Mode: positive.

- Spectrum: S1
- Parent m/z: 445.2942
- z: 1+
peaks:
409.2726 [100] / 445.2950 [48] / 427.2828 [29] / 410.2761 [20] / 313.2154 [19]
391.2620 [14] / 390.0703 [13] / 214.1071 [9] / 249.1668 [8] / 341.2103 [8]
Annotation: Likely formula C27H40O5 ([M+H]+, ion C27H41O5+). Retention time: 4.8 min.
Peak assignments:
- m/z 445.2950 precursor
- m/z 427.2828 C27H39O4+ loss of H2O
- m/z 409.2726 C27H37O3+ loss of 2 H2O
- m/z 391.2620 C27H35O2+ loss of 3 H2O
- m/z 341.2103 C22H29O3+
- m/z 313.2154 C21H29O2+

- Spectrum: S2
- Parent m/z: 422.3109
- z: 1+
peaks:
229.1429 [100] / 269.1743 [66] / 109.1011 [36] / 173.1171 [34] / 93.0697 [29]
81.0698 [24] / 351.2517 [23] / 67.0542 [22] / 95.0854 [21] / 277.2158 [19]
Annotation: Likely the lipid MG 18:1;O3 (C21H40O7, [M+NH4]+). Retention time: 4.4 min.
Peak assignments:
- m/z 351.2517 C21H35O4+ loss of H9NO3
- m/z 277.2158 C18H29O2+
- m/z 229.1429 C12H21O4+
- m/z 173.1171 C9H17O3+
- m/z 109.1011 C8H13+
- m/z 95.0854 C7H11+
- m/z 93.0697 C7H9+
- m/z 81.0698 C6H9+
- m/z 67.0542 C5H7+

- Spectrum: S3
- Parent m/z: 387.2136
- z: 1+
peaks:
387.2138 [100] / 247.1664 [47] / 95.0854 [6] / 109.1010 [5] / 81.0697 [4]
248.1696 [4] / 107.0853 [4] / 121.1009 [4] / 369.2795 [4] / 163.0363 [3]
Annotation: Likely formula C21H32O5 ([M+Na]+, ion C21H32NaO5+). Retention time: 4.6 min.
Peak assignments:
- m/z 387.2138 precursor
- m/z 247.1664 C14H24NaO2+
- m/z 163.0363 C7H8NaO3+
- m/z 121.1009 C9H13+
- m/z 109.1010 C8H13+
- m/z 107.0853 C8H11+
- m/z 95.0854 C7H11+
- m/z 81.0697 C6H9+
Chance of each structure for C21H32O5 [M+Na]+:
- Talarolutin B, CC1CC(=O)C2=C(O1)OC1(C)CCC3C(C)(C)C(O)CC(O)C3(C)C1C2 18%
- Tricycloalternarene E, CC(CO)CCCC(C)C1=CCC2(C)OC3=C(CC12O)C(=O)C(O)CC3 4%
- Tricycloalternarene 6b, CC(CCC(O)C(C)(C)O)C1=CCC2(C)OC3=C(CC12)C(=O)C(O)CC3 3%
- Tricycloalternarene 6a, CC(CCC(O)C(C)(C)O)C1=CCC2(C)OC3=C(CC12)C(=O)CCC3O 3%
- not listed 72%

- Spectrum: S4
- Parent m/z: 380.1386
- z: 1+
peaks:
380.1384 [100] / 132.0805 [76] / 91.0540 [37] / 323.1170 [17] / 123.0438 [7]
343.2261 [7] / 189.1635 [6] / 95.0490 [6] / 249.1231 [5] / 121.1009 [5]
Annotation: [M+H]+ of C24H17N3O2; best candidate, uncertain: Benzomalvin B, CN1C(=O)c2ccccc2-n2c(nc3ccccc3c2=O)C1=Cc1ccccc1. Likely class: Pyrimidodiazepines. Retention time: 4.8 min.
Peak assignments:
- m/z 380.1384 precursor
- m/z 323.1170 C22H15N2O+ loss of C2H3NO
- m/z 132.0805 C9H10N+
- m/z 123.0438 C7H7O2+
- m/z 95.0490 C6H7O+
- m/z 91.0540 C7H7+
Chance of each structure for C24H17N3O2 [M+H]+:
- Benzomalvin B, CN1C(=O)c2ccccc2-n2c(nc3ccccc3c2=O)C1=Cc1ccccc1 68%
- not listed 32%

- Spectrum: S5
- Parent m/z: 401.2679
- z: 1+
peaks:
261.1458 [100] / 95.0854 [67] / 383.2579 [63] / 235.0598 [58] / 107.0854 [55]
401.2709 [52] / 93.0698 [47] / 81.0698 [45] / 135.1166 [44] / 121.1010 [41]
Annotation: The ion is C25H37O4+. Retention time: 4.5 min.
Peak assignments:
- m/z 401.2709 precursor
- m/z 383.2579 C25H35O3+ loss of H2O
- m/z 135.1166 C10H15+
- m/z 121.1010 C9H13+
- m/z 107.0854 C8H11+
- m/z 95.0854 C7H11+
- m/z 93.0698 C7H9+
- m/z 81.0698 C6H9+

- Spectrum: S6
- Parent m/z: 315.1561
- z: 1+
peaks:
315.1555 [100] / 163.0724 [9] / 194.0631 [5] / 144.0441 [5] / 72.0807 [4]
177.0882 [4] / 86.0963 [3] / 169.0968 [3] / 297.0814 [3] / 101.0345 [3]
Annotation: Low-mass fragments fit 169.0968 C8H13N2O2+, 101.0345 C3H5N2O2+, 86.0963 C5H12N+, 72.0807 C4H10N+. Commonly read as 86.0963 (leucine or isoleucine immonium), though other structures fit. Retention time: 3.9 min.

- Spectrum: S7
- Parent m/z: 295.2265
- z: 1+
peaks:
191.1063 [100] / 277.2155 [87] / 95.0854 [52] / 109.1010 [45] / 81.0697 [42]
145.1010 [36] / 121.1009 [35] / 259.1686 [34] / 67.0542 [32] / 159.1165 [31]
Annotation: Likely formula C18H30O3 ([M+H]+, ion C18H31O3+). Retention time: 4.9 min.
Peak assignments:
- m/z 277.2155 C18H29O2+ loss of H2O
- m/z 159.1165 C12H15+
- m/z 145.1010 C11H13+
- m/z 121.1009 C9H13+
- m/z 109.1010 C8H13+
- m/z 95.0854 C7H11+
- m/z 81.0697 C6H9+
- m/z 67.0542 C5H7+

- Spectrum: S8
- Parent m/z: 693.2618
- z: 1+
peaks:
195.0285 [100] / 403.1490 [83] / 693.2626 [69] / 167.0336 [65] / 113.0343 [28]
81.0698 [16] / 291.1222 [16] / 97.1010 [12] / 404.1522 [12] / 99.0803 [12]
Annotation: Low-mass fragments fit 113.0343 C4H5N2O2+, 99.0803 C6H11O+, 97.1010 C7H13+, 81.0698 C6H9+. Retention time: 4.3 min.

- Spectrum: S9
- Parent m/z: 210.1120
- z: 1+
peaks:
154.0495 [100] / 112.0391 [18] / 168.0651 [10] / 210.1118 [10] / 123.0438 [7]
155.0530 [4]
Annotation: Likely formula C11H15NO3 ([M+H]+, ion C11H16NO3+). Retention time: 4.1 min.
Peak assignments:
- m/z 210.1118 precursor
- m/z 168.0651 C8H10NO3+ loss of C3H6
- m/z 154.0495 C7H8NO3+ loss of C4H8
- m/z 123.0438 C7H7O2+ loss of C4H9NO
- m/z 112.0391 C5H6NO2+ loss of C6H10O

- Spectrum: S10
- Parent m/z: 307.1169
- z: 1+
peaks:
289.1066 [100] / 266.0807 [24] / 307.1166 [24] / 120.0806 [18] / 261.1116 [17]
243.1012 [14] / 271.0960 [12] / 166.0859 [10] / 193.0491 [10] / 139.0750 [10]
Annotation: Neutral losses: H2O to 289.1066, 2 H2O to 271.0960, CH2O2 to 261.1116, CH2O2 + H2O to 243.1012. Low-mass fragments fit 120.0806 C8H10N+. Commonly read as 120.0806 (phenylalanine immonium), though other structures fit. Retention time: 3.9 min.

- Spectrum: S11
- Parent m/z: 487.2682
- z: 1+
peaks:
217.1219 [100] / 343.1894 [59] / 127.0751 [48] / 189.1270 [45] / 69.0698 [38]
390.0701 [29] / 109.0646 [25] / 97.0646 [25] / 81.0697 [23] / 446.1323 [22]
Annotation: Best ion formula, uncertain: C28H39O7+. Retention time: 4.8 min.
Peak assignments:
- m/z 343.1894 C21H27O4+
- m/z 217.1219 C14H17O2+
- m/z 189.1270 C13H17O+
- m/z 127.0751 C7H11O2+
- m/z 109.0646 C7H9O+
- m/z 97.0646 C6H9O+
- m/z 81.0697 C6H9+
- m/z 69.0698 C5H9+

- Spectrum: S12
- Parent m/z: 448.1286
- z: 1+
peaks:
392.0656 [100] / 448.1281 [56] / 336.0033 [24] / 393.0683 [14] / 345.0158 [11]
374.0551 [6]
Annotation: Reads as metal adduct ion. Retention time: 4.2 min.

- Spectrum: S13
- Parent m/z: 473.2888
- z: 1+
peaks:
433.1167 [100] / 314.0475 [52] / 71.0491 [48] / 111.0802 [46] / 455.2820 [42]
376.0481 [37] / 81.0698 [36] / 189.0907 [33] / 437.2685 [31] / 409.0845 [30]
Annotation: Neutral losses: 2 H2O to 437.2685. Low-mass fragments fit 111.0802 C7H11O+, 81.0698 C6H9+, 71.0491 C4H7O+. Retention time: 4.7 min.

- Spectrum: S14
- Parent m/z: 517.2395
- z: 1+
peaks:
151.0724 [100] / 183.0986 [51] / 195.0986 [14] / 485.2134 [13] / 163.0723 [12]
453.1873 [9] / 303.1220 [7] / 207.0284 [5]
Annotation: Best ion formula, uncertain: C23H42KO10+. Another ion of the same compound would help confirm this. Some main peaks are unassigned, so the spectrum may be mixed. Retention time: 4.0 min.

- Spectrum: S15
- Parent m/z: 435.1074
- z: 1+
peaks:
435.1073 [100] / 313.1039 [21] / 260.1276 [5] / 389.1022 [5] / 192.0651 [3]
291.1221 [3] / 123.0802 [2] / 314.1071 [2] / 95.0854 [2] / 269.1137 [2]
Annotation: Likely Sumalarin C, CC1CCCC(SCC(O)C(=O)O)CC(=O)c2c(O)cc(O)cc2CC(=O)O1 or a close isomer (C19H24O8S, [M+Na]+). Likely class: Macrolides and analogues. Retention time: 3.8 min.
Peak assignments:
- m/z 435.1073 precursor
- m/z 389.1022 C18H22NaO6S+ loss of CH2O2
- m/z 313.1039 C16H18NaO5+
- m/z 291.1221 C16H19O5+
- m/z 269.1137 C15H18NaO3+
- m/z 123.0802 C8H11O+
- m/z 95.0854 C7H11+
Chance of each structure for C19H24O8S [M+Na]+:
- Sumalarin C, CC1CCCC(SCC(O)C(=O)O)CC(=O)c2c(O)cc(O)cc2CC(=O)O1 36%
- not listed 64%

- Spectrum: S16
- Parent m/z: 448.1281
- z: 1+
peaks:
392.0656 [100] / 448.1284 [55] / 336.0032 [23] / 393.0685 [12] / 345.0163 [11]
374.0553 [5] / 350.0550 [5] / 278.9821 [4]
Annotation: Reads as metal adduct ion. Retention time: 4.9 min.

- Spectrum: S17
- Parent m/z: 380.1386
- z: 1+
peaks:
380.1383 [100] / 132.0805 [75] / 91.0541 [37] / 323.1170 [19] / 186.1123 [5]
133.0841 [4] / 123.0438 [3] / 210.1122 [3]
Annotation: [M+H]+ of C24H17N3O2; best candidate, uncertain: Benzomalvin B, CN1C(=O)c2ccccc2-n2c(nc3ccccc3c2=O)C1=Cc1ccccc1. Likely class: Pyrimidodiazepines. Retention time: 4.2 min.
Peak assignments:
- m/z 380.1383 precursor
- m/z 323.1170 C22H15N2O+ loss of C2H3NO
- m/z 132.0805 C9H10N+
- m/z 123.0438 C7H7O2+
- m/z 91.0541 C7H7+
Chance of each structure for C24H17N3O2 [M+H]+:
- Benzomalvin B, CN1C(=O)c2ccccc2-n2c(nc3ccccc3c2=O)C1=Cc1ccccc1 70%
- not listed 30%

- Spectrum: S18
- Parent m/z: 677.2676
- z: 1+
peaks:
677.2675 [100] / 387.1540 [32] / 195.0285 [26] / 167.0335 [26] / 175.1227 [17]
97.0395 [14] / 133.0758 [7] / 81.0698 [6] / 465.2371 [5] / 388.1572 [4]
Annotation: Candidate ion formulas, none certain: C36H41N2O11+ (score 0.10, explains 100%). Low-mass fragments fit 133.0758 C8H9N2+, 97.0395 C4H5N2O+, 81.0698 C6H9+. Retention time: 4.3 min.

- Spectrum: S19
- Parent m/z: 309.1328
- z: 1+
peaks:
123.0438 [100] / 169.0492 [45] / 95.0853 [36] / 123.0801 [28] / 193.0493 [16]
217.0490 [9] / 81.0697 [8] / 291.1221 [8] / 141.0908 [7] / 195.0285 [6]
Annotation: Tentatively 11-Hydroxycurvularin, CC1CCCC(O)CC(=O)c2c(O)cc(O)cc2CC(=O)O1 or a related isomer (C16H20O6, [M+H]+). Retention time: 4.4 min.
Peak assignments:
- m/z 291.1221 C16H19O5+ loss of H2O
- m/z 195.0285 C9H7O5+
- m/z 193.0493 C10H9O4+
- m/z 169.0492 C8H9O4+
- m/z 141.0908 C8H13O2+
- m/z 123.0801 C8H11O+
- m/z 123.0438 C7H7O2+
- m/z 95.0853 C7H11+
- m/z 81.0697 C6H9+
Chance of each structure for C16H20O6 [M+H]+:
- 11-Hydroxycurvularin, CC1CCCC(O)CC(=O)c2c(O)cc(O)cc2CC(=O)O1 43%
- Sumalactone D, CC(O)C1CCCCC(=O)c2c(O)cc(O)cc2CC(=O)O1 4%
- Curvulone C, CC1CCCC(CC(=O)c2c(O)cc(O)cc2CC(=O)O)O1 3%
- not listed 50%

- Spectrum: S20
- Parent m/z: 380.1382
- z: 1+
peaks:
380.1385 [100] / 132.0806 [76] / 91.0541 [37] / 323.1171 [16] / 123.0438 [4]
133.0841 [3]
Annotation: [M+H]+ of C24H17N3O2, probably Benzomalvin B, CN1C(=O)c2ccccc2-n2c(nc3ccccc3c2=O)C1=Cc1ccccc1. Likely class: Pyrimidodiazepines. Retention time: 4.6 min.
Peak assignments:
- m/z 380.1385 precursor
- m/z 323.1171 C22H15N2O+ loss of C2H3NO
- m/z 132.0806 C9H10N+
- m/z 123.0438 C7H7O2+
- m/z 91.0541 C7H7+ benzyl/tropylium
Chance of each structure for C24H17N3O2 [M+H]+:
- Benzomalvin B, CN1C(=O)c2ccccc2-n2c(nc3ccccc3c2=O)C1=Cc1ccccc1 70%
- not listed 30%

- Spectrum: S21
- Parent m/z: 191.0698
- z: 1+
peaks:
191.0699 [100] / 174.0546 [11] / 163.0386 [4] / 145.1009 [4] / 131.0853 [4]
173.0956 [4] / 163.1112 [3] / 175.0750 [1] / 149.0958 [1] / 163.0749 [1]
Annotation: Best ion formula, uncertain: C11H11O3+. This scan alone may not settle the call. Retention time: 4.0 min.

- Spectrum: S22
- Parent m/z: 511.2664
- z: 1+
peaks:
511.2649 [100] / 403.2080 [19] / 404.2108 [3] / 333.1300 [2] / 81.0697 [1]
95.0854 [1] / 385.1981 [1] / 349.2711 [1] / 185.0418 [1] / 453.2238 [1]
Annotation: Likely formula C28H40O7 ([M+Na]+, ion C28H40NaO7+). Retention time: 4.7 min.
Peak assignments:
- m/z 511.2649 precursor
- m/z 453.2238 C25H34NaO6+ loss of C3H6O
- m/z 403.2080 C21H32NaO6+
- m/z 385.1981 C21H30NaO5+
- m/z 333.1300 C16H22NaO6+
- m/z 185.0418 C6H10NaO5+
- m/z 95.0854 C7H11+
- m/z 81.0697 C6H9+

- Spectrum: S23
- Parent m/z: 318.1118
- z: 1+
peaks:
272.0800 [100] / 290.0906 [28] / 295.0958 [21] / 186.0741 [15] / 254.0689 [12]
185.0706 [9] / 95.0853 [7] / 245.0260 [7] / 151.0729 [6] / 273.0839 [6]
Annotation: Low-mass fragments fit 95.0853 C7H11+. Retention time: 4.1 min.

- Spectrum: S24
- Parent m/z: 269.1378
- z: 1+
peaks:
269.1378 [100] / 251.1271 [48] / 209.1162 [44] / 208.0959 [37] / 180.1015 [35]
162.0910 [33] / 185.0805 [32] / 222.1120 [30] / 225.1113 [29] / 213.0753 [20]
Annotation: Likely formula C14H20O5 ([M+H]+, ion C14H21O5+). Retention time: 3.9 min.
Peak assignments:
- m/z 269.1378 precursor
- m/z 251.1271 C14H19O4+ loss of H2O
- m/z 225.1113 C12H17O4+ loss of C2H4O
- m/z 213.0753 C10H13O5+ loss of C4H8
- m/z 209.1162 C12H17O3+ loss of C2H4O2
- m/z 185.0805 C9H13O4+ loss of C5H8O
Chance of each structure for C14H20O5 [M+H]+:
- CCCCCc1oc(CCC(=O)O)c(C(=O)O)c1C 24%
- COc1cc(C(C)=CC(C)(O)C(C)O)oc(=O)c1C 15%
- not listed 61%

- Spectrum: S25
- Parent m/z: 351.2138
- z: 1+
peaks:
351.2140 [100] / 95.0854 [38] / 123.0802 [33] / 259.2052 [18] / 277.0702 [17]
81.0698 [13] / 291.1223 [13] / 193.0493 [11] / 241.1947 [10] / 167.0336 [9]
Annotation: Likely formula C18H32O5 ([M+Na]+, ion C18H32NaO5+). This scan alone may not settle the call. Retention time: 4.5 min.
Peak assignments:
- m/z 351.2140 precursor
- m/z 259.2052 C18H27O+ loss of H5NaO4
- m/z 123.0802 C8H11O+
- m/z 95.0854 C7H11+
- m/z 81.0698 C6H9+

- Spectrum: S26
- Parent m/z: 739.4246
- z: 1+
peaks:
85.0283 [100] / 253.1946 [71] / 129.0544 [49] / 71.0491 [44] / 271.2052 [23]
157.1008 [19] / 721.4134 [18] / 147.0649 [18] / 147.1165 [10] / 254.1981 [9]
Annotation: Tentatively CC1OC(OC2C(OC3CCC4(C)C(=CCC5C4CCC4(C)C5CC5OC6(CCC(CO)CO6)C(C)C54)C3)OC(CO)C(O)C2O)C(O)C(O)C1O or a related isomer (C39H62O13, [M+H]+). Likely class: Steroids and steroid derivatives. Retention time: 4.7 min.
Peak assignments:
- m/z 721.4134 C39H61O12+ loss of H2O
- m/z 271.2052 C19H27O+
- m/z 253.1946 C19H25+
- m/z 157.1008 C12H13+
- m/z 147.1165 C11H15+
- m/z 147.0649 C6H11O4+
- m/z 129.0544 C6H9O3+
- m/z 85.0283 C4H5O2+
- m/z 71.0491 C4H7O+

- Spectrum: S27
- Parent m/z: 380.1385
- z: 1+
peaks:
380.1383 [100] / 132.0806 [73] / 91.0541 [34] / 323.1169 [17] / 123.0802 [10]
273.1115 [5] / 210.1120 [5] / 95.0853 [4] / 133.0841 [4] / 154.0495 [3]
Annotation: [M+H]+ of C24H17N3O2; best candidate, uncertain: Benzomalvin B, CN1C(=O)c2ccccc2-n2c(nc3ccccc3c2=O)C1=Cc1ccccc1. Likely class: Pyrimidodiazepines. Retention time: 4.0 min.
Peak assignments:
- m/z 380.1383 precursor
- m/z 323.1169 C22H15N2O+ loss of C2H3NO
- m/z 132.0806 C9H10N+
- m/z 91.0541 C7H7+
Chance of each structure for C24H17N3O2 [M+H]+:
- Benzomalvin B, CN1C(=O)c2ccccc2-n2c(nc3ccccc3c2=O)C1=Cc1ccccc1 69%
- not listed 31%

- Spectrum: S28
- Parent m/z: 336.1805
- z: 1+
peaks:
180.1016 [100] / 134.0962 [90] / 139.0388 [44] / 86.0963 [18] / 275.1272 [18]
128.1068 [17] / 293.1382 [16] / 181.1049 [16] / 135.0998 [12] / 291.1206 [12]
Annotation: Best ion formula, uncertain: C18H26NO5+. This scan alone may not settle the call. Retention time: 4.4 min.
Peak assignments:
- m/z 293.1382 C16H21O5+ loss of C2H5N
- m/z 275.1272 C16H19O4+ loss of C2H7NO
- m/z 180.1016 C10H14NO2+
- m/z 139.0388 C7H7O3+

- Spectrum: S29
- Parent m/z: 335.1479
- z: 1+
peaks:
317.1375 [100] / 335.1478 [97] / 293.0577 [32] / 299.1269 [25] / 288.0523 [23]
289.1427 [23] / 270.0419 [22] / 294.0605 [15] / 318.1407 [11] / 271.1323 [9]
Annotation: Best ion formula, uncertain: C18H23O6+. This scan alone may not settle the call. Retention time: 4.0 min.
Peak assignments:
- m/z 335.1478 precursor
- m/z 317.1375 C18H21O5+ loss of H2O
- m/z 299.1269 C18H19O4+ loss of 2 H2O
- m/z 289.1427 C17H21O4+ loss of CH2O2
- m/z 271.1323 C17H19O3+ loss of CH2O2 + H2O

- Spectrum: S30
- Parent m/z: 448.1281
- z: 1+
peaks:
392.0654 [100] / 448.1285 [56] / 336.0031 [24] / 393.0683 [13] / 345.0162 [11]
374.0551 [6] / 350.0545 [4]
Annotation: Reads as metal adduct ion. Retention time: 4.7 min.

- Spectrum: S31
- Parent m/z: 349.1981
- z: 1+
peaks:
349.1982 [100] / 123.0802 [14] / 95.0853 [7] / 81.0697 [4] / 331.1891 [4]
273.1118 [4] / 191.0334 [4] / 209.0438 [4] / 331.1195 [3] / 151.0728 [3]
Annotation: Best ion formula, uncertain: C18H30NaO5+. Retention time: 4.1 min.
Peak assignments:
- m/z 349.1982 precursor
- m/z 151.0728 C7H12NaO2+
- m/z 123.0802 C8H11O+
- m/z 95.0853 C7H11+
- m/z 81.0697 C6H9+

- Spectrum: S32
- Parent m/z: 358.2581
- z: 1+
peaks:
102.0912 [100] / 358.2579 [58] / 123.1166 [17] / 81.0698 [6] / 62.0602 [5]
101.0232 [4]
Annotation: Best ion formula, uncertain: C19H36NO5+. Retention time: 3.9 min.
Peak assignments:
- m/z 358.2579 precursor
- m/z 123.1166 C9H15+
- m/z 102.0912 C5H12NO+
- m/z 101.0232 C4H5O3+
- m/z 81.0698 C6H9+
- m/z 62.0602 C2H8NO+
Chance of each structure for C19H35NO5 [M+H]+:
- CCCCOC(=O)CCC(=O)OC1CC(C)(C)N(CCO)C(C)(C)C1 (in silico) 12%
- not listed 88%

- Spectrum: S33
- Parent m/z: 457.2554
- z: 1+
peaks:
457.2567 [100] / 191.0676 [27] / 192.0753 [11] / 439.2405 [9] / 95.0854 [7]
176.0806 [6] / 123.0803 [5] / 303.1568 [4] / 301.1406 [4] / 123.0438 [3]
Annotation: Likely formula C25H38O6 ([M+Na]+, ion C25H38NaO6+). Retention time: 4.5 min.
Peak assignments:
- m/z 457.2567 precursor
- m/z 303.1568 C16H24NaO4+
- m/z 301.1406 C16H22NaO4+
- m/z 191.0676 C9H12NaO3+
- m/z 123.0803 C8H11O+
- m/z 123.0438 C7H7O2+
- m/z 95.0854 C7H11+

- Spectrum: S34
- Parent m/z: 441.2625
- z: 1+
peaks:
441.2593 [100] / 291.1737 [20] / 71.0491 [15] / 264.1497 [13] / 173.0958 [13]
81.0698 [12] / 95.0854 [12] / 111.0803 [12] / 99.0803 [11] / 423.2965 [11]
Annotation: Candidate ion formulas, none certain: C27H37O5+ (score 0.86, explains 95%). Under C27H37O5+: fragments: 291.1737 C21H23O+, 173.0958 C12H13O+, 111.0803 C7H11O+, 99.0803 C6H11O+, 95.0854 C7H11+, 81.0698 C6H9+, 71.0491 C4H7O+. Retention time: 4.8 min.

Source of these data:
Species: Alternaria
Acquired on: Q Exactive
Time: 3 weeks
Method: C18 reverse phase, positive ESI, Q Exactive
Extract: ethyl acetate
Material: fungal culture extract
Project: Chemical and Genetic Fungal Diversity
Tags: LCMS, ALTERNARIA
